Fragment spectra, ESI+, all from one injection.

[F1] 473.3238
over 60%	473.3240 [C27H46NaO5+ (precursor)]
5 to 25%	81.0699 [C6H9+]; 95.0856 [C7H11+]; 107.0853 [C8H11+]; 109.1011 [C8H13+]; 119.0856 [C9H11+]; 133.1013; 159.1171 [C12H15+]; 432.3475; 455.3089
Ion C27H46NaO5+, likely [M+Na]+ of C27H46O5; structure open. Class: Steroids and steroid derivatives. This ion alone may not settle the call. RT 5.1 min.

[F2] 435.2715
over 60%	400.3289
25 to 60%	81.0700 [C6H9+]; 95.0854 [C7H11+]; 109.1011 [C8H13+]; 135.1167 [C10H15+]
5 to 25%	107.0854 [C8H11+]; 121.1010; 147.1167 [C11H15+]; 149.1324 [C11H17+]; 161.1323 [C12H17+]
Ion C23H40NaO6+, likely [M+Na]+ of C23H40O6; structure open. This ion alone may not settle the call. RT 4.9 min.

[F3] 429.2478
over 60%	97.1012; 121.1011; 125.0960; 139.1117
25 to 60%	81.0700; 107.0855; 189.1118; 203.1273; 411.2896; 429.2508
Tentative formulas, best first: C22H37O8+ (88% of fragment height). Under C22H37O8+: main product ions: 203.1273 C10H19O4+, 189.1118 C9H17O4+, 139.1117 C9H15O+, 125.0960 C8H13O+, 107.0855 C8H11+, 97.1012 C7H13+, 81.0700 C6H9+. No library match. RT 4.9 min.

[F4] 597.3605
over 60%	597.3610 [C30H54NaO10+ (precursor)]
25 to 60%	353.2297 [C18H34NaO5+]; 409.2564 [C21H38NaO6+ loss of C9H16O4]
5 to 25%	81.0698 [C6H9+]; 97.1012 [C7H13+]; 125.0962 [C8H13O+]; 189.1122 [C9H17O4+]; 211.0942 [C9H16NaO4+]; 245.1388 [C12H21O5+]
up to 5%	267.1194 [C12H20NaO5+]
Ion C30H54NaO10+, likely [M+Na]+ of C30H54O10; structure open. RT 5.2 min.

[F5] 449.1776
over 60%	449.1776 [C21H30NaO9+ (precursor)]
5 to 25%	81.0699 [C6H9+]; 93.0698 [C7H9+]; 95.0854 [C7H11+]; 107.0856 [C8H11+]; 109.1013 [C8H13+]; 152.0567; 193.1200 [C10H18NaO2+]; 229.0685 [C8H14NaO6+]; 333.0941 [C15H18NaO7+ loss of C6H12O2]
Ion formula probably C21H30NaO9+. RT 4.8 min.

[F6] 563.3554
over 60%	563.3575 [C30H52NaO8+ (precursor)]
5 to 25%	93.0700 [C7H9+]; 95.0855 [C7H11+]; 107.0854 [C8H11+]; 109.1014 [C8H13+]; 125.0959 [C8H13O+]; 148.0033; 447.2721 [C24H40NaO6+ loss of C6H12O2]; 501.6675
up to 5%	191.1431 [C13H19O+]
Ion formula probably C30H52NaO8+. RT 5.1 min.

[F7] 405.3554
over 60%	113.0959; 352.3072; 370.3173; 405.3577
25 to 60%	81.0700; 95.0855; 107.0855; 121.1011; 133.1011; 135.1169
Ion formula probably C26H46NO2+. Class: Steroids and steroid derivatives. What was isolated is the M+1 isotope of that ion. RT 4.8 min.

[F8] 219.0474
over 60%	95.0491 [C6H7O+ loss of C6H4OS]; 141.0004 [C6H5O2S+ from *S(=O)(=O)c1ccccc1]; 219.0474 [C12H11O2S+ (precursor)]
5 to 25%	53.0391 [C4H5+ loss of C8H6O2S]; 77.0387 [C6H5+ phenyl]; 105.0447
up to 5%	81.0337; 131.0856; 145.1011; 159.1170
Likely Diphenylsulfone, O=S(=O)(c1ccccc1)c1ccccc1 (C12H10O2S, [M+H]+). Class: Benzene and substituted derivatives. RT 4.8 min.
Ranked candidates for C12H10O2S [M+H]+: Diphenylsulfone, O=S(=O)(c1ccccc1)c1ccccc1 (0.89) | other (0.11)

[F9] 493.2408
over 60%	249.1096 [C12H18NaO4+]; 493.2378 [C24H38NaO9+ (precursor)]
25 to 60%	305.1356 [C15H22NaO5+ loss of C9H16O4]
5 to 25%	97.1007 [C7H13+]; 125.0961 [C8H13O+]; 163.1111 [C11H15O+]; 189.1114 [C9H17O4+]
up to 5%	93.0697 [C7H9+]; 99.0435 [C5H7O2+]; 107.0850 [C8H11+]
Ion C24H38NaO9+, likely [M+Na]+ of C24H38O9; structure open. RT 5.0 min.

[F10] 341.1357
over 60%	341.1359 [C16H17N6O3+ (precursor)]
5 to 25%	81.0700 [C6H9+]; 93.0700 [C7H9+]; 95.0855 [C7H11+]; 105.0696 [C8H9+]; 107.0855 [C8H11+]; 109.1011 [C8H13+]; 119.0855 [C9H11+]; 322.2613; 323.2680
Ion formula probably C16H17N6O3+. This scan alone may not settle the call. RT 5.2 min.
Ranked candidates for C16H16N6O3 [M+H]+: clathridimine, CN1C(=N)NC(=Nc2nc(Cc3ccc4c(c3)OCO4)cn2C)C1=O (0.16) | Cc1noc(CNc2ncc(Cc3ccc4c(c3)OCO4)c(N)n2)n1 (in silico) (0.03) | other (0.81)

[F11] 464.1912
over 60%	108.0477; 149.0597 [C9H9O2+]
25 to 60%	149.0233 [C8H5O3+]; 382.3107; 446.3093
5 to 25%	89.0597 [C4H9O2+]; 98.0601; 105.0334 [C7H5O+]; 193.0857 [C11H13O3+]; 400.3212
Ion C23H30NO9+, likely [M+NH4]+ of C23H26O9; structure open. Class: Benzene and substituted derivatives. This scan alone may not settle the call. RT 4.9 min.
Ranked candidates for C23H26O9 [M+NH4]+: O=C(OCCOCCOC(=O)c1ccccc1C(=O)OCCOCCO)c1ccccc1 (in silico) (0.20) | other (0.80)

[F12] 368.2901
over 60%	74.0715; 295.2265 [C18H31O3+ loss of C2H7N3]
25 to 60%	368.2910 [C20H38N3O3+ (precursor)]
5 to 25%	57.0452 [C2H5N2+]; 151.1116 [C10H15O+]; 277.2160 [C18H29O2+ loss of C2H9N3O]
up to 5%	81.0699; 93.0698; 107.0856; 109.1010
Ion formula probably C20H38N3O3+. RT 4.8 min.
Ranked candidates for C20H37N3O3 [M+H]+: C=C(CCCO)C1CCC(C)(O)C2CCC(O)(CCNC(=N)NC)C2C1 (0.24) | other (0.76)

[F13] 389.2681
over 60%	353.2475 [C24H33O2+ loss of 2 H2O]; 371.2581 [C24H35O3+ loss of H2O]; 389.2699 [C24H37O4+ (precursor)]
25 to 60%	81.0701 [C6H9+]; 95.0855 [C7H11+]; 107.0855 [C8H11+]; 135.1168 [C10H15+]; 157.1013 [C12H13+]; 159.1169 [C12H15+]; 335.2370 [C24H31O+ loss of 3 H2O]
[M+H-2H2O]+ of C24H40O6; probably CC(CCC(=O)O)C1CCC2C3C(O)C(O)C4CC(O)CCC4(C)C3CC(O)C12C or a near isomer. Class: Steroids and steroid derivatives. RT 4.9 min.
Ranked candidates: 3beta,7alpha,12alpha-Trihydroxychol-5-en-24-oic Acid, CC(CCC(=O)O)C1CCC2C3C(O)C=C4CC(O)CCC4(C)C3CC(O)C12C as [M+H-H2O]+ (0.11) | CC(CCC(=O)O)C1CCC2C3C(O)C(O)C4CC(O)CCC4(C)C3CC(O)C12C as [M+H-2H2O]+ (0.05) | CC(CCC(=O)O)C1CCC2C3C(=O)C(O)C4CC(O)CCC4(C)C3CCC12C as [M+H-H2O]+ (0.04) | other (0.80)

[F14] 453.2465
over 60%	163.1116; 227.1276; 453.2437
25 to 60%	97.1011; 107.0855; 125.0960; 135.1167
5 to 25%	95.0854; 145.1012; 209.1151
The ion at 227.1276 would be the monomer if this is a proton-bound dimer. Low-mass fragments fit 163.1116 C11H15O+, 145.1012 C11H13+, 135.1167 C10H15+, 125.0960 C8H13O+, 107.0855 C8H11+, 97.1011 C7H13+, 95.0854 C7H11+. Tentative formulas, best first: C22H38NaO8+ (100% of fragment height). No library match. RT 5.0 min.

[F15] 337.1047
over 60%	337.1059 [C18H18NaO5+ (precursor)]
25 to 60%	223.0942
5 to 25%	81.0699 [C6H9+]; 93.0697 [C7H9+]; 95.0855 [C7H11+]; 107.0854 [C8H11+]; 109.1010 [C8H13+]; 121.1008; 209.1143; 319.2263
Ion C18H18NaO5+, likely [M+Na]+ of C18H18O5; structure open. This scan alone may not settle the call. RT 5.0 min.

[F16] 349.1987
over 60%	349.1982 [C18H30NaO5+ (precursor)]
5 to 25%	58.0655; 91.0543 [C7H7+]; 95.0855 [C7H11+]; 119.0855 [C9H11+]; 221.1151 [C11H18NaO3+ loss of C7H12O2]; 223.0942 [C10H16NaO4+ loss of C8H14O]; 256.2639; 257.2667; 331.2264
Ion formula probably C18H30NaO5+. This scan alone may not settle the call. RT 5.2 min.

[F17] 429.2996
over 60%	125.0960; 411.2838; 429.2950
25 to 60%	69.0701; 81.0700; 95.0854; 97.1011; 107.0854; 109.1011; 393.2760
Low-mass fragments fit 125.0960 C8H13O+, 109.1011 C8H13+, 107.0854 C8H11+, 97.1011 C7H13+, 95.0854 C7H11+, 81.0700 C6H9+, 69.0701 C5H9+. Formula: undetermined. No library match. RT 5.3 min.

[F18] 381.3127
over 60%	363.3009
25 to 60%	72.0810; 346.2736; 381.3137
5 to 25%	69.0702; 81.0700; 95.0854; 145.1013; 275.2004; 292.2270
Neutral losses: H2O to 363.3009. Low-mass fragments fit 145.1013 C11H13+, 95.0854 C7H11+, 81.0700 C6H9+, 72.0810 C4H10N+, 69.0702 C5H9+. Formula: undetermined. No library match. RT 4.9 min.

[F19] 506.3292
over 60%	126.0218 [C2H8NO3S+]; 506.3291 [C29H48NO4S+ (precursor)]
25 to 60%	95.0854 [C7H11+]; 135.1167 [C10H15+]; 147.1166 [C11H15+]; 161.1323 [C12H17+]; 175.1479 [C13H19+]; 201.1635 [C15H21+]; 215.1793 [C16H23+]; 381.3148 [C27H41O+ loss of C2H7NO3S]
[M+H-2H2O]+ of C29H51NO6S; a weak lead is 3alpha,7alpha-dihydroxy-5beta-cholestan-26-oyl taurine, CC(CCCC(C)C1CCC2C3C(O)CC4CC(O)CCC4(C)C3CCC12C)C(=O)NCCS(=O)(=O)O or something close to it. Class: Steroids and steroid derivatives. RT 5.2 min.
Ranked candidates for C29H51NO6S [M+H-2H2O]+: 3alpha,7alpha-dihydroxy-5beta-cholestan-26-oyl taurine, CC(CCCC(C)C1CCC2C3C(O)CC4CC(O)CCC4(C)C3CCC12C)C(=O)NCCS(=O)(=O)O (0.39) | other (0.61)

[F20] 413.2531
over 60%	97.1011 [C7H13+]; 107.0854 [C8H11+]; 395.2939
25 to 60%	81.0700 [C6H9+]; 95.0854 [C7H11+]; 109.1011 [C8H13+]; 123.1167 [C9H15+]; 125.0960 [C8H13O+]; 145.1011 [C11H13+]; 159.1167 [C12H15+]
Ion formula probably C22H37O7+. This ion alone may not settle the call. RT 5.1 min.

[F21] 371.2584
over 60%	95.0855 [C7H11+]; 353.2481 [C24H33O2+ loss of H2O]; 353.3186; 371.2576 [C24H35O3+ (precursor)]
25 to 60%	81.0700 [C6H9+]; 107.0854 [C8H11+]; 109.1012 [C8H13+]; 121.1011; 159.1166 [C12H15+]; 335.2371 [C24H31O+ loss of 2 H2O]
Ion formula probably C24H35O3+. RT 4.9 min.

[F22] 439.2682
over 60%	81.0700 [C6H9+]; 93.0698 [C7H9+]; 95.0855 [C7H11+]; 97.1012 [C7H13+]; 107.0855 [C8H11+]; 109.1011 [C8H13+]; 125.0960 [C8H13O+]; 439.2691 [C24H39O7+ (precursor)]
25 to 60%	121.1010; 189.1119 [C9H17O4+]
Ion formula probably C24H39O7+. This ion alone may not settle the call. RT 5.2 min.

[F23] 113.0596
over 60%	69.0338 [C4H5O+ loss of C2H4O]; 113.0596 [C6H9O2+ (precursor)]
5 to 25%	72.9373; 90.9476
up to 5%	53.0027; 57.0340; 67.0545; 71.9295; 71.9405; 108.9581
Tentatively (Hydroxyethyl)methacrylate, C=C(C)C(=O)OCCO (C6H10O3, [M+H-H2O]+). RT 4.9 min.
Ranked candidates for C6H10O3 [M+H-H2O]+: (Hydroxyethyl)methacrylate, C=C(C)C(=O)OCCO (0.70) | other (0.30)

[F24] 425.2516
over 60%	163.1116 [C11H15O+]; 227.1277 [C12H19O4+ loss of C11H18O3]; 425.2522 [C23H37O7+ (precursor)]
25 to 60%	81.0700 [C6H9+]; 95.0855 [C7H11+]; 107.0855 [C8H11+]; 135.1167 [C10H15+]; 145.1012 [C11H13+]
5 to 25%	79.0545 [C6H7+]; 125.0961 [C8H13O+]
Ion C23H37O7+, likely [M+H]+ of C23H36O7; structure open. RT 4.9 min.

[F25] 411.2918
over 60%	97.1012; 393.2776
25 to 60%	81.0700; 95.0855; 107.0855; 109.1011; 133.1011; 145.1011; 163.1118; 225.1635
Low-mass fragments fit 163.1118 C11H15O+, 145.1011 C11H13+, 109.1011 C8H13+, 107.0855 C8H11+, 97.1012 C7H13+, 95.0855 C7H11+, 81.0700 C6H9+. Formula: undetermined. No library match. RT 5.0 min.

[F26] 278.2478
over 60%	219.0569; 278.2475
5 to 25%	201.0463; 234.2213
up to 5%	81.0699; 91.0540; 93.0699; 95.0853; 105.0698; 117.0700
The ion is C18H32NO+. This scan alone may not settle the call. RT 4.8 min.

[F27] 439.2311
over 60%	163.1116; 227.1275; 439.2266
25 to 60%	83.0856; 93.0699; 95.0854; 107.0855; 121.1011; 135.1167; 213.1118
Low-mass fragments fit 163.1116 C11H15O+, 135.1167 C10H15+, 107.0855 C8H11+, 95.0854 C7H11+, 93.0699 C7H9+, 83.0856 C6H11+. Tentative formulas, best first: C23H35O8+ (100% of fragment height). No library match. RT 4.9 min.

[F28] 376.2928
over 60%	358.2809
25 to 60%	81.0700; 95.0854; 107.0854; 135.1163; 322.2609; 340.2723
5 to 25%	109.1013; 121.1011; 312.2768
Neutral losses: 2 H2O to 340.2723, 3 H2O to 322.2609, CH2O2 + H2O to 312.2768. Low-mass fragments fit 135.1163 C10H15+, 109.1013 C8H13+, 107.0854 C8H11+, 95.0854 C7H11+, 81.0700 C6H9+. Formula: undetermined. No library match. RT 5.3 min.

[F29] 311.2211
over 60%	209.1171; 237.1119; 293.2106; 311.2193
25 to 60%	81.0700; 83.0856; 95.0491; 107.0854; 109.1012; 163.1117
Neutral losses: H2O to 293.2106. Low-mass fragments fit 163.1117 C11H15O+, 109.1012 C8H13+, 107.0854 C8H11+, 95.0491 C6H7O+, 83.0856 C6H11+, 81.0700 C6H9+. Formula: undetermined. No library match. RT 5.2 min.

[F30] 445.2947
over 60%	399.2884 [C26H39O3+ loss of CH2O2]; 427.2817
25 to 60%	95.0854 [C7H11+]; 107.0854 [C8H11+]; 109.1012 [C8H13+]; 409.2693
5 to 25%	81.0700 [C6H9+]; 149.1324 [C11H17+]; 159.1169 [C12H15+]; 391.2641 [C27H35O2+ loss of 3 H2O]
The ion is C27H41O5+. RT 4.9 min.

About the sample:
Source given for the study: environmental samples
Acquired on: Q Exactive
Preparation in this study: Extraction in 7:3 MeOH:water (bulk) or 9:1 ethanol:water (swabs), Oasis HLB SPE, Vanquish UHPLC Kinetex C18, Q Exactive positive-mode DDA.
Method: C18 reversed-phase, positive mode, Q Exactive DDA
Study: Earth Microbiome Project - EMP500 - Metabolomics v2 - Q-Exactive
